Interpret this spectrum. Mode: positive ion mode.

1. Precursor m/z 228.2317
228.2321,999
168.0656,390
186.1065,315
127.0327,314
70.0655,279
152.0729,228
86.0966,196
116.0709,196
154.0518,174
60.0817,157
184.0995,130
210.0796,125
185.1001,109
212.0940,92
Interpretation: Reads as inorganic or metal-containing ion. This scan alone may not settle the call. Retention time: 89 s.

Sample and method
Species: Mus musculus
Instrument: Q-Exactive
Preparation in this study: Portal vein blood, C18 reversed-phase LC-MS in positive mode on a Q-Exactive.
Time: 4 weeks
Genotype: LDLR knockout
Medium: high-fat diet
Material: portal vein blood
Method: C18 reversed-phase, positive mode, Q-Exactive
Treatment: intermittent hypoxia (IHH)
Latitude and longitude as deposited: 32.84 N, 117.26 W
Title: Mouse Blood Metabolites
